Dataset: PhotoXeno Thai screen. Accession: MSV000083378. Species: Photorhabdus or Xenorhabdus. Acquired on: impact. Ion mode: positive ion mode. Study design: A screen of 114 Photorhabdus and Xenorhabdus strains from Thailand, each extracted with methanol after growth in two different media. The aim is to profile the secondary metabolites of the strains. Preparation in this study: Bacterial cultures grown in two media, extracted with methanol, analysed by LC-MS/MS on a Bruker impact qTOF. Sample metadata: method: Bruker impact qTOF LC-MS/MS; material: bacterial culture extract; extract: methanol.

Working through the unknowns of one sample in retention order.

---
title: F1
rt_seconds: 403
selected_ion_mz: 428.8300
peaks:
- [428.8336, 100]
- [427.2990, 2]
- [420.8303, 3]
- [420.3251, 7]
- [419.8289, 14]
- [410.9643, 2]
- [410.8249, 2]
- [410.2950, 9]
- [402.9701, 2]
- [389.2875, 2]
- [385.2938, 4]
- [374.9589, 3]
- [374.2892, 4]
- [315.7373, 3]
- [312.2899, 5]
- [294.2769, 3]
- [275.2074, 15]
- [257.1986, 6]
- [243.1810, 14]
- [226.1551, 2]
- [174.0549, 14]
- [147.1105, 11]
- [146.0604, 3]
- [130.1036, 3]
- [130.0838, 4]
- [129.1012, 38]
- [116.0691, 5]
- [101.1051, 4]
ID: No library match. No confident formula. Small ions: 147.1105 C6H15N2O2+, 116.0691 C5H10NO2+, 101.1051 C5H13N2+.

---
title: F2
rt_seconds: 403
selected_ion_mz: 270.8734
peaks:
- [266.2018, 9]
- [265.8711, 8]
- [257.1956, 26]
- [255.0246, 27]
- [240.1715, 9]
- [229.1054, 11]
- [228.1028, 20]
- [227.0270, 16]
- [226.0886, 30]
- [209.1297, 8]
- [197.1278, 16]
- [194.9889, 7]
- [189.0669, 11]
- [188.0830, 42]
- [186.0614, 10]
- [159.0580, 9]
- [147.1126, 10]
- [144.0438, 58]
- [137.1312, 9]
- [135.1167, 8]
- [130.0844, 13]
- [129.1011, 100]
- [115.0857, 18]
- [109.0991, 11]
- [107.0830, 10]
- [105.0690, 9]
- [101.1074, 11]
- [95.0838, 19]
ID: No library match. No confident formula.

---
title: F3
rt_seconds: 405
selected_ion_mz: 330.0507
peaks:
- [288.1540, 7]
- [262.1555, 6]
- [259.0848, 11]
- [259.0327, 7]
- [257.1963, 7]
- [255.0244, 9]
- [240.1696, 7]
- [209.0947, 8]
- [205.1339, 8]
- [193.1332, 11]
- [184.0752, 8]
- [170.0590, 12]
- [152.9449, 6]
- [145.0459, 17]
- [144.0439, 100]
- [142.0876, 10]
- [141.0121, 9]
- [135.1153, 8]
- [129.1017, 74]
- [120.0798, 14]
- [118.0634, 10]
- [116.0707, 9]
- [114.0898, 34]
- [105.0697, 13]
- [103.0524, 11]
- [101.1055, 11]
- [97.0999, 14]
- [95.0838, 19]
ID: Ion formula C15H12N3O4S+; adduct and structure open. This scan alone may not settle the call. Some main peaks are unassigned, so the spectrum may be mixed.

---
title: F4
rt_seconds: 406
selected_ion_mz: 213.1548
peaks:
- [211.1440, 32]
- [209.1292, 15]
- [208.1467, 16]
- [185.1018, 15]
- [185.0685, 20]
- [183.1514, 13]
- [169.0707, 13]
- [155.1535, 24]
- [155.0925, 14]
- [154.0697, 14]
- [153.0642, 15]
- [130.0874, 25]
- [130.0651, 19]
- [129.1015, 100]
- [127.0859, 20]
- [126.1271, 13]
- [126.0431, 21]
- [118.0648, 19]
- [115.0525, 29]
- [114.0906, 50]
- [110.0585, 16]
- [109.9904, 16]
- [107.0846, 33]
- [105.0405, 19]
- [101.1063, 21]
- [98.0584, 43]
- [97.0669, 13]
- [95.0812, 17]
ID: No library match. No confident formula. Small ions: 101.1063 C5H13N2+.

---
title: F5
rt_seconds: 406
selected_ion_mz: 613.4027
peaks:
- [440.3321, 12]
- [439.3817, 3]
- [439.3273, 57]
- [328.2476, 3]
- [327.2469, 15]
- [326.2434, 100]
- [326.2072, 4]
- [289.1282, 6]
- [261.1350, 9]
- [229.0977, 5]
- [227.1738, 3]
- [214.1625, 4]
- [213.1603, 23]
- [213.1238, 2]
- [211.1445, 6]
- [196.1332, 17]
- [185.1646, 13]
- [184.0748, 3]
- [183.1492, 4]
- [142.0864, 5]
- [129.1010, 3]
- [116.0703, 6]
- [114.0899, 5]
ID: Best ion formula, uncertain: C33H53N6O5+. Estimated probability 0.58.
Possible structures for C33H52N6O5 [M+H]+ (probability): CNC(C(=O)NC(C(=O)N(C)C(C(=O)N(C)C(C(=O)NCC(=O)c1c[nH]c2ccccc12)C(C)C)C(C)C)C(C)C)C(C)C (in silico) (0.12) | none of these (0.88)
Peak formulas, by exact mass: 114.0899 = C6H12NO+ | 116.0703 = C5H10NO2+ | 142.0864 = C7H12NO2+ | 183.1492 = C10H19N2O+ | 185.1646 = C10H21N2O+ | 196.1332 = C11H18NO2+ | 289.1282 = C14H17N4O3+

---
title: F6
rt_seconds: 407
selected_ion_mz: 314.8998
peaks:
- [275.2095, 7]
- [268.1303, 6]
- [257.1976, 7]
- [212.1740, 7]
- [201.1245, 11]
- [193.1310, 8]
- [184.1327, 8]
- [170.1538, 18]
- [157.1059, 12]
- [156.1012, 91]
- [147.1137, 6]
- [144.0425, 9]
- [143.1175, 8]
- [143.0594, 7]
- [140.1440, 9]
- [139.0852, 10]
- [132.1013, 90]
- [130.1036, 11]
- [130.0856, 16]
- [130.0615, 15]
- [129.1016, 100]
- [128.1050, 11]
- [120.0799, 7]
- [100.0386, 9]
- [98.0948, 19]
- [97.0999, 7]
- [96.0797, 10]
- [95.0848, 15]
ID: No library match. No confident formula. Small ions: 98.0948 C6H12N+, 97.0999 C7H13+.

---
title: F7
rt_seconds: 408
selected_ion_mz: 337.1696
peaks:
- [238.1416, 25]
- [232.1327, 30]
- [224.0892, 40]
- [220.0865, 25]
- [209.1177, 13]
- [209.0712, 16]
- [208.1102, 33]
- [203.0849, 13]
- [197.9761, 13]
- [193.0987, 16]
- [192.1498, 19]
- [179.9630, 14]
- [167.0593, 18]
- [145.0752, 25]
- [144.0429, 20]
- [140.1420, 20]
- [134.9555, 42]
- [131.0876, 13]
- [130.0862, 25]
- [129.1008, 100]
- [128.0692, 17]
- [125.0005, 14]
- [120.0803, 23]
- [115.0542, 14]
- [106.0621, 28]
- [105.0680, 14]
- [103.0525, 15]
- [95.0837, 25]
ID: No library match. No confident formula. Small ions: 140.1420 C9H18N+.

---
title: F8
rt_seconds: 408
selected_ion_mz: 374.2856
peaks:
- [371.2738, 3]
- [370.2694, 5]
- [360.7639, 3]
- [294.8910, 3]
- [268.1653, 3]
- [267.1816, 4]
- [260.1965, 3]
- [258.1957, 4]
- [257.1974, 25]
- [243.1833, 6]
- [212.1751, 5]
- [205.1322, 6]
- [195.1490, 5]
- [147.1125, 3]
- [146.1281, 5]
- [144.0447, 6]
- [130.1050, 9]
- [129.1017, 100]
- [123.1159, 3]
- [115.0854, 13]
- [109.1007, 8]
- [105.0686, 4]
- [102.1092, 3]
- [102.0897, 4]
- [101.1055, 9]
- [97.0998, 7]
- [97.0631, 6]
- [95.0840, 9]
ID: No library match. No confident formula. Small ions: 146.1281 C6H16N3O+, 115.0854 C5H11N2O+, 101.1055 C5H13N2+, 97.0998 C7H13+.
